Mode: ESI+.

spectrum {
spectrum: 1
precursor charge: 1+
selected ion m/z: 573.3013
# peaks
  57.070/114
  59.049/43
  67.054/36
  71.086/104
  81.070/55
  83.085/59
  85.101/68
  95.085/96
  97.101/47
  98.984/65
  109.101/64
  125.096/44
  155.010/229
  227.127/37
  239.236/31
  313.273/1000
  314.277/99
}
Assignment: Probably LPI 16:0, C25H49O12P, as [M+H]+. Retention 6.3 min.
Annotated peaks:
- 57.070 = C4H9+
- 59.049 = C3H7O+
- 71.086 = C5H11+
- 81.070 = C6H9+
- 83.085 = C6H11+
- 85.101 = C6H13+
- 95.085 = C7H11+
- 97.101 = C7H13+
- 98.984 = H4O4P+
- 109.101 = C8H13+
- 155.010 = C3H8O5P+
- 313.273 = C19H37O3+

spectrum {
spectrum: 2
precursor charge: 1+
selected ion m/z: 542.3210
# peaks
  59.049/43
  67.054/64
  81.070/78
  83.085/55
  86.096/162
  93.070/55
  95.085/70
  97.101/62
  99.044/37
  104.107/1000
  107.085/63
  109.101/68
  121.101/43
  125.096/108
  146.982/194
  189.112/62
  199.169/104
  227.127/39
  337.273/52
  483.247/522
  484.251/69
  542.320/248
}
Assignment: Likely formula C26H50NO7P ([M+Na]+, ion C26H50NNaO7P+). Class: Glycerophospholipids. Retention 6.2 min.
Annotated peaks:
- 59.049 = C3H7O+
- 67.054 = C5H7+
- 81.070 = C6H9+
- 83.085 = C6H11+
- 86.096 = C5H12N+
- 93.070 = C7H9+
- 95.085 = C7H11+
- 97.101 = C7H13+
- 104.107 = C5H14NO+
- 107.085 = C8H11+
- 109.101 = C8H13+
- 121.101 = C9H13+
- 146.982 = C2H5NaO4P+
- 189.112 = C9H17O4+
- 199.169 = C12H23O2+
- 337.273 = C21H37O3+
- 483.247 = C23H41NaO7P+ loss of C3H9N
- 542.320 = C26H50NNaO7P+ (precursor)

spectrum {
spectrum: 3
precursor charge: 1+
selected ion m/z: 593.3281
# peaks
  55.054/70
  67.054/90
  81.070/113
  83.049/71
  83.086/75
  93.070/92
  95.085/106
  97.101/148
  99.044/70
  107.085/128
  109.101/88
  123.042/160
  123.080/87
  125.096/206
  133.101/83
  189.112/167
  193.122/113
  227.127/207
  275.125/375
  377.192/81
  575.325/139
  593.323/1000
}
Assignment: By mass alone: 133.101 C10H13+, 123.080 C8H11O+, 109.101 C8H13+, 107.085 C8H11+, 99.044 C5H7O2+, 97.101 C7H13+, 95.085 C7H11+, 93.070 C7H9+, 83.086 C6H11+, 83.049 C5H7O+, 81.070 C6H9+, 67.054 C5H7+, 55.054 C4H7+. Ranked ion formulas (unconfirmed): C30H50NaO10+, score 0.17. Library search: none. Retention 6.2 min.

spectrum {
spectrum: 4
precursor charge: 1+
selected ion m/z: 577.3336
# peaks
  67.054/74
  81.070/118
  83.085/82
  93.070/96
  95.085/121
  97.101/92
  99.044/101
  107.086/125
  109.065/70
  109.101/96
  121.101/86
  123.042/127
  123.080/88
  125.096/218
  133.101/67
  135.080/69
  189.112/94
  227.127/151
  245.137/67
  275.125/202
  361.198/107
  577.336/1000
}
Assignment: Likely formula C30H50O9 ([M+Na]+, ion C30H50NaO9+). A better scan would help confirm this. Retention 6.3 min.
Annotated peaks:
- 67.054 = C5H7+
- 81.070 = C6H9+
- 83.085 = C6H11+
- 93.070 = C7H9+
- 95.085 = C7H11+
- 97.101 = C7H13+
- 99.044 = C5H7O2+
- 107.086 = C8H11+
- 109.065 = C7H9O+
- 109.101 = C8H13+
- 121.101 = C9H13+
- 123.042 = C5H8NaO2+
- 123.080 = C8H11O+
- 133.101 = C10H13+
- 135.080 = C9H11O+
- 189.112 = C9H17O4+
- 227.127 = C12H19O4+
- 245.137 = C10H22NaO5+
- 275.125 = C14H20NaO4+
- 361.198 = C19H30NaO5+
- 577.336 = C30H50NaO9+ (precursor)

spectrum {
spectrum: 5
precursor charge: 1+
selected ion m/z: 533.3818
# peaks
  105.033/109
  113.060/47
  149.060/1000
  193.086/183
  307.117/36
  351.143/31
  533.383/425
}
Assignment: Best ion formula, uncertain: C30H54NaO6+. A better scan would help confirm this. Retention 6.4 min.
Annotated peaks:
- 105.033 = C7H5O+
- 113.060 = C6H9O2+
- 149.060 = C9H9O2+
- 193.086 = C11H13O3+
- 533.383 = C30H54NaO6+ (precursor)

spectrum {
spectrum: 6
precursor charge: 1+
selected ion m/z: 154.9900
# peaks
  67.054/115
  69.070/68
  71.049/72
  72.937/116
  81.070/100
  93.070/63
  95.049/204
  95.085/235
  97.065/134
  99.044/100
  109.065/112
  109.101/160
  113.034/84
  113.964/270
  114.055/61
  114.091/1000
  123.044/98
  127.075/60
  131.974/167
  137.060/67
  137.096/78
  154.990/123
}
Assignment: No confident formula. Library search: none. Retention 6.3 min.

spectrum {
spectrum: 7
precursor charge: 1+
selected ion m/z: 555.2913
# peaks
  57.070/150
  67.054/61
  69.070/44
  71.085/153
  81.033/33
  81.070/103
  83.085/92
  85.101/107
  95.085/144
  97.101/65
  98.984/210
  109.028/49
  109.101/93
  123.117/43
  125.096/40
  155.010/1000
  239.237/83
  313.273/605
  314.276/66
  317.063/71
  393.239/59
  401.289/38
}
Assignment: Probably LPI 16:0, C25H49O12P, as [M+H-H2O]+. Retention 6.3 min.
Annotated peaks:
- 57.070 = C4H9+
- 67.054 = C5H7+
- 69.070 = C5H9+
- 71.085 = C5H11+
- 81.070 = C6H9+
- 83.085 = C6H11+
- 85.101 = C6H13+
- 95.085 = C7H11+
- 97.101 = C7H13+
- 98.984 = H4O4P+
- 109.028 = C6H5O2+
- 109.101 = C8H13+
- 123.117 = C9H15+
- 155.010 = C3H8O5P+
- 239.237 = C16H31O+
- 313.273 = C19H37O3+
- 317.063 = C9H18O10P+
- 393.239 = C19H38O6P+

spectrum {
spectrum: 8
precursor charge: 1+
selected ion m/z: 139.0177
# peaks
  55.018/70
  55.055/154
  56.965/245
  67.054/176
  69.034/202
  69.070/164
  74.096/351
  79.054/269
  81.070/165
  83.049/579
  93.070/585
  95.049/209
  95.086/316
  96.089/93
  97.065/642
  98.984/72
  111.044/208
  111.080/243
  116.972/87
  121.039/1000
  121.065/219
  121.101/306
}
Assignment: By mass alone: 55.055 C4H7+. No confident formula. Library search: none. Retention 6.3 min.

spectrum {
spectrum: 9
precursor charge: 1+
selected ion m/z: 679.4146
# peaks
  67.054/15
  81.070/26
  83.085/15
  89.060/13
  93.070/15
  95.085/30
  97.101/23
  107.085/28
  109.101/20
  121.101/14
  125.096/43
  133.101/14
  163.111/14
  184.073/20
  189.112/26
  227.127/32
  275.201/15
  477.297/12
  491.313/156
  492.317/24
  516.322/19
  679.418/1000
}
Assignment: By mass alone: 163.111 C11H15O+, 133.101 C10H13+, 121.101 C9H13+, 109.101 C8H13+, 107.085 C8H11+, 97.101 C7H13+, 95.085 C7H11+, 93.070 C7H9+, 89.060 C4H9O2+, 83.085 C6H11+, 81.070 C6H9+, 67.054 C5H7+. Ranked ion formulas (unconfirmed): C36H59N2O10+, score 0.09. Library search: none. Retention 6.3 min.

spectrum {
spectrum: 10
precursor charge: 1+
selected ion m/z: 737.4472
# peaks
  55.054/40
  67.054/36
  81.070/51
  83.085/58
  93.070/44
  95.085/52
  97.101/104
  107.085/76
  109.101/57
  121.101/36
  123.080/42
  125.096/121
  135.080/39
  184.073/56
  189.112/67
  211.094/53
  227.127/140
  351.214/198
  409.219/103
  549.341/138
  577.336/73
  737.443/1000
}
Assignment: By mass alone: 135.080 C9H11O+, 123.080 C8H11O+, 121.101 C9H13+, 109.101 C8H13+, 107.085 C8H11+, 97.101 C7H13+, 95.085 C7H11+, 93.070 C7H9+, 83.085 C6H11+, 81.070 C6H9+, 67.054 C5H7+, 55.054 C4H7+. No confident formula. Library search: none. Retention 6.4 min.

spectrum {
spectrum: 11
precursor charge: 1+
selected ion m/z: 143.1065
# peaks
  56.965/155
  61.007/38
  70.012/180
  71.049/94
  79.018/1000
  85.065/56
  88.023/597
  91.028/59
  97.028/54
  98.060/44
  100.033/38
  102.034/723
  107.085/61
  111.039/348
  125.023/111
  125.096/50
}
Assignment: Likely formula C8H14O2 ([M+H]+, ion C8H15O2+). Some main peaks are unassigned, so the spectrum may be mixed. Retention 6.3 min.

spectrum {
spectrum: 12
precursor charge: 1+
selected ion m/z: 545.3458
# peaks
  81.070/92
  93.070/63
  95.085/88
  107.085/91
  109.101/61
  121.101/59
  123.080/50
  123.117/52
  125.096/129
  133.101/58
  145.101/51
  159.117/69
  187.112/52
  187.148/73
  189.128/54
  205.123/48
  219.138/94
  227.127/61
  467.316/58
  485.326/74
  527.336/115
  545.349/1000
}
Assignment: Best ion formula, uncertain: C32H49O7+. A better scan would help confirm this. Retention 6.4 min.
Annotated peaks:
- 81.070 = C6H9+
- 93.070 = C7H9+
- 95.085 = C7H11+
- 107.085 = C8H11+
- 109.101 = C8H13+
- 121.101 = C9H13+
- 123.080 = C8H11O+
- 123.117 = C9H15+
- 133.101 = C10H13+
- 145.101 = C11H13+
- 159.117 = C12H15+
- 187.112 = C13H15O+
- 187.148 = C14H19+
- 189.128 = C13H17O+
- 205.123 = C13H17O2+
- 219.138 = C14H19O2+
- 227.127 = C12H19O4+
- 467.316 = C30H43O4+ loss of C2H6O3
- 485.326 = C30H45O5+ loss of C2H4O2
- 527.336 = C32H47O6+ loss of H2O
- 545.349 = C32H49O7+ (precursor)

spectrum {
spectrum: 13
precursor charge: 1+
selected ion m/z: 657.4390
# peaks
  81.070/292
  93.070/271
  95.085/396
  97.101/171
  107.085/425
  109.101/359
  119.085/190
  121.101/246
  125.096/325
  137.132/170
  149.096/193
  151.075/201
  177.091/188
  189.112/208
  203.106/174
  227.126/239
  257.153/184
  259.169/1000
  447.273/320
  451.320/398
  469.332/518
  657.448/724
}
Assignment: By mass alone: 151.075 C9H11O2+, 149.096 C10H13O+, 137.132 C10H17+, 121.101 C9H13+, 119.085 C9H11+, 109.101 C8H13+, 107.085 C8H11+, 97.101 C7H13+, 95.085 C7H11+, 93.070 C7H9+, 81.070 C6H9+. No confident formula. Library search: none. Retention 6.4 min.

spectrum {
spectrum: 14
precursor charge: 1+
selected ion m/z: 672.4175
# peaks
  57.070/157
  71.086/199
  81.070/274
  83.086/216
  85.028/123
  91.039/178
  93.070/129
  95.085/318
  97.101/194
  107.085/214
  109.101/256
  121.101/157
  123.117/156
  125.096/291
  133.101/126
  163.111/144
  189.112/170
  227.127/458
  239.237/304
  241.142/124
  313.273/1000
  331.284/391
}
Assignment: Best ion formula, uncertain: C31H62NO14+. Retention 6.4 min.
Annotated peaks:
- 57.070 = C4H9+
- 71.086 = C5H11+
- 81.070 = C6H9+
- 83.086 = C6H11+
- 85.028 = C4H5O2+
- 91.039 = C3H7O3+
- 93.070 = C7H9+
- 95.085 = C7H11+
- 97.101 = C7H13+
- 107.085 = C8H11+
- 109.101 = C8H13+
- 121.101 = C9H13+
- 123.117 = C9H15+
- 133.101 = C10H13+
- 163.111 = C11H15O+
- 189.112 = C9H17O4+
- 227.127 = C12H19O4+
- 239.237 = C16H31O+
- 313.273 = C19H37O3+
- 331.284 = C19H39O4+

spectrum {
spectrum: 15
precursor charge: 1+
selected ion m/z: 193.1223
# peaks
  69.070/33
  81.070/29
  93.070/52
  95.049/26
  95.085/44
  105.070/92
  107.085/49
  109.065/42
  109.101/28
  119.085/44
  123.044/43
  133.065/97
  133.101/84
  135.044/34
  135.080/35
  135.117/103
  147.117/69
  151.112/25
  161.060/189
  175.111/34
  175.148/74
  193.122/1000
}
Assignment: The ion is C12H17O2+. Retention 6.4 min.
Annotated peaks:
- 69.070 = C5H9+
- 81.070 = C6H9+
- 93.070 = C7H9+
- 95.049 = C6H7O+ loss of C6H10O
- 95.085 = C7H11+ loss of C5H6O2
- 105.070 = C8H9+ loss of C4H8O2
- 107.085 = C8H11+ loss of C4H6O2
- 109.065 = C7H9O+ loss of C5H8O
- 109.101 = C8H13+ loss of C4H4O2
- 119.085 = C9H11+ loss of C3H6O2
- 123.044 = C7H7O2+ loss of C5H10
- 133.065 = C9H9O+ loss of C3H8O
- 133.101 = C10H13+ loss of C2H4O2
- 135.044 = C8H7O2+ loss of C4H10
- 135.080 = C9H11O+ loss of C3H6O
- 135.117 = C10H15+ loss of C2H2O2
- 147.117 = C11H15+ loss of CH2O2
- 151.112 = C10H15O+ loss of C2H2O
- 175.111 = C12H15O+ loss of H2O
- 193.122 = C12H17O2+ (precursor)

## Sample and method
Source given for the study: built environment
MS platform: Q Exactive
Sample metadata: extract: 50% ethanol; setting: teaching building; method: C18 positive ESI Q Exactive Plus; material: metal surface swab; surface location: elevator_floorButton
Title: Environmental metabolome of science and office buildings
